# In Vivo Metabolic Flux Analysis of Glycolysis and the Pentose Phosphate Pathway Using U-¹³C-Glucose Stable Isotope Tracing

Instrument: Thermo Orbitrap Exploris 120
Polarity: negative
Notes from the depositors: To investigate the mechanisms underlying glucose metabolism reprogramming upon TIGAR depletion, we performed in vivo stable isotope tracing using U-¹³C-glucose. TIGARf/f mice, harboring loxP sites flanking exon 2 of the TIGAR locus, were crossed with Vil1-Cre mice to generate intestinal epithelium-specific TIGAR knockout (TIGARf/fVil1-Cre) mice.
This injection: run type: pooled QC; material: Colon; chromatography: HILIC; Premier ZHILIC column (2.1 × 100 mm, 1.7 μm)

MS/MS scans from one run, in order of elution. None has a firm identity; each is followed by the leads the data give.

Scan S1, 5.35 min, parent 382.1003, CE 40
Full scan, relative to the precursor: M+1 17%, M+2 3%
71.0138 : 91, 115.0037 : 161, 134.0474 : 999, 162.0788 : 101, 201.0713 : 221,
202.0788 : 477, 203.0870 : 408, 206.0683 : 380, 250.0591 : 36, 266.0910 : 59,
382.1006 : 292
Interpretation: [M-H]- of C14H17N5O8, probably S-N6-succinyladenosine, O=C(O)CC(Nc1ncnc2c1ncn2C1OC(CO)C(O)C1O)C(=O)O. (p = 0.88).
Structure candidates for C14H17N5O8 [M-H]-, most likely first: 0.88 S-N6-succinyladenosine, O=C(O)CC(Nc1ncnc2c1ncn2C1OC(CO)C(O)C1O)C(=O)O; 0.12 other
Assigned peaks: m/z 71.0138 C3H3O2-; m/z 115.0037 C4H3O4- (*C(CC(=O)O)C(=O)O); m/z 134.0474 C5H4N5- deprotonated adenine; m/z 162.0788 C7H8N5-; m/z 206.0683 C8H8N5O2-; m/z 382.1006 C14H16N5O8- (precursor)

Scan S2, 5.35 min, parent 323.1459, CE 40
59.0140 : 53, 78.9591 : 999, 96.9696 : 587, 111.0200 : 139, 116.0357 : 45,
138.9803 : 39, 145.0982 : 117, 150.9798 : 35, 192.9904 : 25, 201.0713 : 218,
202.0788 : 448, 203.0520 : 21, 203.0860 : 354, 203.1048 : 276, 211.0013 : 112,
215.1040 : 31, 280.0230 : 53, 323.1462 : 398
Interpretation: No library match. Formula: undetermined. Low-mass fragments fit 145.0982 C6H13N2O2-, 111.0200 C4H3N2O2-, 59.0140 C2H3O2-. The spectrum may be mixed.

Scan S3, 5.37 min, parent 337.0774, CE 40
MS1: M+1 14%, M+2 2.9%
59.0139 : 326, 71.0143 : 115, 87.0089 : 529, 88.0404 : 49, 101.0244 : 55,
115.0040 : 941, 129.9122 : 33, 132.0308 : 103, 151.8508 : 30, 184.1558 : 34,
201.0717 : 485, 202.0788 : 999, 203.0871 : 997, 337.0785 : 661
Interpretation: Tentative composition C12H17O11-. Some main peaks are unassigned, so the spectrum may be mixed.
